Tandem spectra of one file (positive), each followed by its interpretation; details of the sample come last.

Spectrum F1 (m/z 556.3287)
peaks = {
    126.0221: (5, "C2H8NO3S+"),
    159.1108: 7,
    213.1657: (13, "C13H25S+"),
    225.1693: 5,
    227.1800: (7, "C17H23+"),
    239.1858: 6,
    250.1130: 7,
    255.2121: 12,
    267.2113: 12,
    349.2845: 11,
    377.2830: (20, "C27H37O+"),
    378.2874: 6,
    379.2856: 6,
    457.3248: 100,
    458.3346: 25,
    475.3380: (70, "C29H47O5+ (H3NO2S lost)"),
    476.3378: 21,
    477.3470: 7,
    502.2689: 10,
    502.3085: 19,
    503.2921: 12,
    504.3176: 6
}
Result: Ion formula probably C29H50NO7S+. Class: Steroids and steroid derivatives. Estimated probability 0.54. Retention 292 s.

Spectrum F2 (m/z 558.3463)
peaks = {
    126.0236: 19,
    145.1035: (21, "C8H17S+"),
    159.1177: (15, "C12H15+"),
    161.1345: (6, "C9H21S+"),
    171.1197: (6, "C10H19S+"),
    173.1332: (9, "C13H17+"),
    185.1328: (6, "C14H17+"),
    187.1479: (7, "C14H19+"),
    199.1508: (14, "C12H23S+"),
    213.1640: (16, "C16H21+"),
    227.1805: 16,
    241.1950: (20, "C18H25+"),
    250.1127: 25,
    253.1945: (20, "C19H25+"),
    255.2106: (12, "C19H27+"),
    269.1875: (7, "C19H25O+"),
    281.2252: (8, "C21H29+"),
    379.2981: (54, "C27H39O+"),
    380.3013: 17,
    504.3136: (100, "C29H46NO4S+ (3 H2O lost)"),
    505.3168: 32,
    506.3148: (7, "C25H48NO7S+ (C4H4 lost)")
}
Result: Tentatively CC(CCCC(C)C1CCC2C3C(O)CC4CC(O)CCC4(C)C3CC(O)C12C)C(=O)NCCS(=O)(=O)O or a related isomer (C29H51NO7S, [M+H]+). Class: Steroids and steroid derivatives. Estimated probability 0.51. Retention 297 s.
Possible structures for C29H51NO7S [M+H]+ (probability): 0.27 CC(CCCC(C)C1CCC2C3C(O)CC4CC(O)CCC4(C)C3CC(O)C12C)C(=O)NCCS(=O)(=O)O; 0.06 CC(CCCC(C)C1C(O)CC2C3C(O)CC4CC(O)CCC4(C)C3CCC21C)C(=O)NCCS(=O)(=O)O (in silico); 0.05 CC(CCCC(C)C1CCC2C3C(O)CC4CC(O)CC(O)C4(C)C3CCC12C)C(=O)NCCS(=O)(=O)O; 0.62 none of these

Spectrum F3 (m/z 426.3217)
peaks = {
    107.0632: 6,
    109.1043: 6,
    147.1112: 5,
    157.0975: 6,
    159.1146: 8,
    185.1348: 10,
    187.1382: 5,
    199.1519: 10,
    213.1618: (12, "C16H21+"),
    227.1833: 8,
    245.1550: 15,
    247.1588: 9,
    255.2069: 6,
    259.1722: 5,
    261.1761: 6,
    265.1753: 5,
    273.1781: 6,
    337.2552: 6,
    355.1768: 5,
    355.2611: (100, "C24H35O2+ (H9NO3 lost)"),
    356.2646: 25,
    373.2794: 10
}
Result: Likely cholic acid, CC(CCC(=O)O)C1CCC2C3C(O)CC4CC(O)CCC4(C)C3CC(O)C12C or a close isomer (C24H40O5, [M+NH4]+). Class: Steroids and steroid derivatives. Estimated probability 0.81. Retention 300 s.
Possible structures for C24H40O5 [M+NH4]+ (probability): 0.28 Muricholic acid, CC(CCC(=O)O)C1CCC2C3C(O)C(O)C4CC(O)CCC4(C)C3CCC12C; 0.10 cholic acid, CC(CCC(=O)O)C1CCC2C3C(O)CC4CC(O)CCC4(C)C3CC(O)C12C; 0.03 CC(CCC(=O)O)C1CC(O)C2C3CCC4CC(O)CCC4(C)C3C(O)CC12C; 0.03 1beta,3alpha,7alpha-Trihydroxy-5beta-cholan-24-oic Acid, CC(CCC(=O)O)C1CCC2C3C(O)CC4CC(O)CC(O)C4(C)C3CCC12C; 0.56 none of these

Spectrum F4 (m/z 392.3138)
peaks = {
    107.0868: 26,
    119.0901: 35,
    121.1066: 24,
    135.1171: (33, "C10H15+"),
    147.1174: (35, "C11H15+"),
    149.1362: 32,
    159.1195: 31,
    161.1350: 41,
    177.1280: (28, "C12H17O+"),
    187.1503: 28,
    201.1623: (44, "C15H21+"),
    211.1491: (44, "C16H19+"),
    215.1787: (64, "C16H23+"),
    225.1625: 30,
    227.1813: 23,
    229.1610: 46,
    229.1924: 30,
    239.1787: 30,
    321.2570: (56, "C24H33+ (H9NO3 lost)"),
    339.2666: (94, "C24H35O+ (2 H2O + NH3 lost)"),
    356.2937: (100, "C24H38NO+ (2 H2O lost)"),
    357.2964: 24
}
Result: Tentatively CC(CCC(N)=O)C1CCC2C3CCC4CC(O)CCC4(C)C3CC(O)C12C or a related isomer (C24H41NO3, [M+H]+). Class: Steroids and steroid derivatives. Estimated probability 0.52. Retention 310 s.
Possible structures for C24H41NO3 [M+H]+ (probability): 0.38 CC(CCC(N)=O)C1CCC2C3CCC4CC(O)CCC4(C)C3CC(O)C12C; 0.11 CC(CCC(N)=O)C1CCC2C3C(O)CC4CC(O)CCC4(C)C3CCC12C; 0.51 none of these

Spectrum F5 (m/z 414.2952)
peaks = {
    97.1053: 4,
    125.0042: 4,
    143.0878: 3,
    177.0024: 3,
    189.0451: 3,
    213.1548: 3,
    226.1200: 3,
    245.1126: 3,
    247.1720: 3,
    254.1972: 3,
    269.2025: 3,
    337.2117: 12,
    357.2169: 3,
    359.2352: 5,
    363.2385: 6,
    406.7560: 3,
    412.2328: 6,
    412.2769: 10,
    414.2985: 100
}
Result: Ion formula probably C24H41NNaO3+. A better scan would help confirm this. Retention 310 s.

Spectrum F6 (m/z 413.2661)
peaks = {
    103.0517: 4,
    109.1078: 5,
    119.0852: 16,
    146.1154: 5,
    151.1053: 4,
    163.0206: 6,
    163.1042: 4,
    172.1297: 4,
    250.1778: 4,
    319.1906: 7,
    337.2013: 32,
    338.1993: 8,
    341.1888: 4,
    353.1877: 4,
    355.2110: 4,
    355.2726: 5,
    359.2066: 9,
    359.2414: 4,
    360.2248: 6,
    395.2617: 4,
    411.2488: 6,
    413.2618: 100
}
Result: Ion formula probably C24H38NaO4+. A better scan would help confirm this. Retention 327 s.

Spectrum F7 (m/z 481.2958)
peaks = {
    107.0884: 16,
    133.1018: (32, "C10H13+"),
    147.1182: 40,
    159.1181: 31,
    161.1355: (20, "C9H21S+"),
    171.1189: (19, "C10H19S+"),
    173.1359: (29, "C10H21S+"),
    187.1544: 18,
    201.1653: (25, "C12H25S+"),
    213.1657: (26, "C13H25S+"),
    215.1817: (23, "C13H27S+"),
    227.1808: 17,
    229.1916: 14,
    253.1966: 33,
    254.2003: 19,
    255.2095: (31, "C19H27+"),
    257.2302: (19, "C16H33S+"),
    355.1824: 15,
    365.3168: 100,
    366.3254: 31,
    383.3339: 33,
    463.2843: (31, "C27H43O4S+ (H2O lost)")
}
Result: C27H45O5S+; most likely C27H48O7S as [M+H-2H2O]+. No structure assigned. Class: Steroids and steroid derivatives. A better scan would help confirm this. Estimated probability 0.77. Retention 328 s.

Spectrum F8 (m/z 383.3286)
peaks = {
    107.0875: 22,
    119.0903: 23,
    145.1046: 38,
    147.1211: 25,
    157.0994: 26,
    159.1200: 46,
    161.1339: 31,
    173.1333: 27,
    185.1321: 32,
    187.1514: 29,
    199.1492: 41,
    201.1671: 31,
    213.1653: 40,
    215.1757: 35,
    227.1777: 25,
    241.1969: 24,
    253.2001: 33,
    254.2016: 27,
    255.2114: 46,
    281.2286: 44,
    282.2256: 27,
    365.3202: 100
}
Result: Composition C27H43O+; not identified further. A better scan would help confirm this. Retention 330 s.

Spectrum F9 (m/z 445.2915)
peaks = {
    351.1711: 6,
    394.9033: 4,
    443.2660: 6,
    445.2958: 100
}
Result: Ion formula probably C27H41O5+. A better scan would help confirm this. Retention 332 s.

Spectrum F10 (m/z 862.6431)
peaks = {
    337.2537: (8, "C24H33O+"),
    369.1897: (4, "C19H29O7+"),
    369.2787: (83, "C25H37O2+"),
    370.2835: 20,
    386.2723: 5,
    387.2892: (87, "C25H39O3+"),
    388.2897: 26,
    405.2956: (8, "C25H41O4+"),
    423.3040: (4, "C32H39+"),
    437.1905: 14,
    438.1972: 3,
    438.2705: 3,
    440.3167: (7, "C28H42NO3+"),
    440.3497: (9, "C29H46NO2+"),
    441.2740: 6,
    443.2245: 8,
    443.2727: (24, "C34H35+"),
    444.2842: 9,
    445.2911: 100,
    463.2568: 4,
    463.3016: 8,
    473.2418: 6
}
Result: Ion formula probably C50H88NO10+. Another ion of the same compound would help confirm this. Estimated probability 0.78. Retention 339 s.

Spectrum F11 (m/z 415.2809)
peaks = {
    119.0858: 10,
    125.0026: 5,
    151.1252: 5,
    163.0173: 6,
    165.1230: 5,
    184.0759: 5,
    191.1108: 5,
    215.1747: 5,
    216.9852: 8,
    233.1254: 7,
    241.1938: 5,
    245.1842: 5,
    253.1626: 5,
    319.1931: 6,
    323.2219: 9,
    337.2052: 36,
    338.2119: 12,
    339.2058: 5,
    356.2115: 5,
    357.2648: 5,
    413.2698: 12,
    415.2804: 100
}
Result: Composition C24H40NaO4+; not identified further. A better scan would help confirm this. Retention 339 s.

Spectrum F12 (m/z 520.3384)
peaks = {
    104.1076: (18, "C5H14NO+"),
    124.9990: (10, "C2H6O4P+"),
    126.0150: 6,
    145.1013: (5, "C11H13+"),
    148.0077: 6,
    161.0974: 7,
    162.1412: 6,
    163.0148: (5, "C5H8O4P+"),
    163.1157: 7,
    173.0936: 9,
    173.1304: 8,
    184.0753: (100, "C12H10NO+"),
    211.1484: (5, "C16H19+"),
    213.1658: 5,
    215.1349: 7,
    269.1909: (5, "C19H25O+"),
    367.3040: 5,
    377.2837: 7,
    378.2929: 5,
    384.2365: 5,
    395.2888: (7, "C20H44O5P+"),
    502.3302: (8, "C26H49NO6P+ (H2O lost)")
}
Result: A weak lead: LPC 18:2, C26H50NO7P, [M+H]+. Estimated probability 0.54. Retention 345 s.

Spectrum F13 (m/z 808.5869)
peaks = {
    125.0002: 3,
    146.9826: 39,
    184.0745: 100,
    185.0770: 4,
    443.2545: 2,
    465.2303: 5,
    603.4344: 2,
    603.5358: (13, "C39H71O4+"),
    604.5397: 6,
    625.4446: 3,
    625.5186: 18,
    626.5187: 10,
    627.5225: 3,
    749.4105: 3,
    749.5179: 15,
    750.4526: 4,
    750.5181: 7,
    808.5823: (11, "C46H83NO8P+ (precursor)")
}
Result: Likely the lipid PC 38:5 (C46H82NO8P, [M+H]+). A better scan would help confirm this. Estimated probability 0.81. Retention 349 s.

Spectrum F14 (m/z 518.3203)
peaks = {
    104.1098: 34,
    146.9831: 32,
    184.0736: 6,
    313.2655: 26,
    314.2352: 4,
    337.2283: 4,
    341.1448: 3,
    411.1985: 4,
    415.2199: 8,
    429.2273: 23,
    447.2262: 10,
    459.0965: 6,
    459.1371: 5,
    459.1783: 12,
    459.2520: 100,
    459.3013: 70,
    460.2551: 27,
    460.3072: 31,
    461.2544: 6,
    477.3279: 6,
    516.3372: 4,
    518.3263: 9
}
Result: Composition C24H50NNaO7P+; not identified further. Retention 354 s.

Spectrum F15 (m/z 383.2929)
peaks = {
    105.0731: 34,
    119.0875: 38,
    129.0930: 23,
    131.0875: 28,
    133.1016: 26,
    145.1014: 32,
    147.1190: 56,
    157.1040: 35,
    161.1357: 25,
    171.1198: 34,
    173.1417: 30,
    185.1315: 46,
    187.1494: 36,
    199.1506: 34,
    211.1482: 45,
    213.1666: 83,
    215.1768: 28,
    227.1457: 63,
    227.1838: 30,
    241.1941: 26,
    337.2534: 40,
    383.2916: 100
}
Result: Ion formula probably C19H44O5P+. Possibly formed in the source. Some main peaks are unassigned, so the spectrum may be mixed. Retention 355 s.

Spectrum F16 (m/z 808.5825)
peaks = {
    146.9830: 46,
    164.9977: 3,
    184.0741: 100,
    185.0733: 3,
    465.2378: 2,
    603.5361: (13, "C39H71O4+"),
    604.5338: 6,
    625.5157: 29,
    626.5175: 16,
    627.5261: 4,
    749.5096: (16, "C43H74O8P+ (C3H9N lost)"),
    750.5099: (12, "C42H73NO8P+ (C4H10 lost)"),
    751.5131: 2,
    808.5822: 21
}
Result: Likely the lipid PC 38:5 (C46H82NO8P, [M+H]+). A better scan would help confirm this. Estimated probability 0.85. Retention 371 s.

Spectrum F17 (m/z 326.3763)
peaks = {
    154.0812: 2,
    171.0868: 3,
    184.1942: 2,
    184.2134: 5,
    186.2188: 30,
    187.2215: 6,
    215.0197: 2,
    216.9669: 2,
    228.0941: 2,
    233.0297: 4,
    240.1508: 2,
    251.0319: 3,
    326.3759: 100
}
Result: Ion formula probably C22H48N+. Retention 379 s.

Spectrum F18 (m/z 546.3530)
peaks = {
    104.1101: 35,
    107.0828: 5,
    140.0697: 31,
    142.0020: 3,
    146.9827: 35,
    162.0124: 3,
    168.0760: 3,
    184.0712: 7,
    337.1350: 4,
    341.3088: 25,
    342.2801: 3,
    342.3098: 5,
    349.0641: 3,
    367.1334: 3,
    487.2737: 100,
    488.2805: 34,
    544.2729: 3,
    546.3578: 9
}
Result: A weak lead: LPC 18:0, C26H54NO7P, [M+Na]+. Some main peaks are unassigned, so the spectrum may be mixed. Retention 384 s.

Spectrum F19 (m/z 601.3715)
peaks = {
    145.0967: 5,
    147.1088: 4,
    151.1106: (5, "C10H15O+"),
    161.1343: 5,
    173.1381: 10,
    177.1244: (5, "C10H18NaO+"),
    181.0140: (4, "C8H5O5+"),
    184.0779: 5,
    189.1615: 5,
    199.0221: 73,
    201.0320: 5,
    207.2026: 5,
    217.0337: (100, "C8H9O7+"),
    218.0344: 10,
    219.0345: 4,
    285.2614: 5,
    367.2946: (7, "C24H40NaO+"),
    367.3361: 49,
    368.3322: 10,
    369.3377: 5,
    385.3354: 5,
    386.3457: 5
}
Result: C33H54NaO8+; most likely C33H54O8 as [M+Na]+. No structure assigned. Class: Steroids and steroid derivatives. Estimated probability 0.87. Retention 395 s.

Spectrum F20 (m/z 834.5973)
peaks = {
    125.0051: 3,
    146.9822: 34,
    184.0266: 3,
    184.0737: (100, "C5H15NO4P+"),
    185.0788: 4,
    341.3034: 3,
    625.5201: 3,
    629.5532: (9, "C41H73O4+"),
    630.5574: 4,
    649.5245: 6,
    650.4723: 3,
    650.5258: 2,
    651.3828: 4,
    651.4607: 5,
    651.5347: 14,
    652.5285: 8,
    773.4427: 3,
    775.5112: 8,
    776.5189: (4, "C44H75NO8P+ (C4H10 lost)"),
    777.5271: 3,
    808.5719: 4,
    832.5734: 2
}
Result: C48H85NO8P+; most likely C48H84NO8P as [M+H]+. No structure assigned. Class: Glycerophospholipids. Estimated probability 0.73. Retention 398 s.

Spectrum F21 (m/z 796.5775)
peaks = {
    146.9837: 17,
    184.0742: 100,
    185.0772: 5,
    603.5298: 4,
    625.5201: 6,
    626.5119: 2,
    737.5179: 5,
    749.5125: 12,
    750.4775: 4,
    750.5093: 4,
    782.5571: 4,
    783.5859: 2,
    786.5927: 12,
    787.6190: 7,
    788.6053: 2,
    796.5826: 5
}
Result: Ion formula probably C45H83NO8P+. Estimated probability 0.63. Retention 399 s.

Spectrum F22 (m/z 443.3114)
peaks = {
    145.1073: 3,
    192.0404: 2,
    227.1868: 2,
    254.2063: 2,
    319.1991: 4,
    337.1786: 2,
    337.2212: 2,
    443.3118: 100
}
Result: Ion formula probably C28H43O4+. A better scan would help confirm this. Retention 405 s.

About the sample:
Source given for the study: animalia
Mass spectrometer: maXis
Preparation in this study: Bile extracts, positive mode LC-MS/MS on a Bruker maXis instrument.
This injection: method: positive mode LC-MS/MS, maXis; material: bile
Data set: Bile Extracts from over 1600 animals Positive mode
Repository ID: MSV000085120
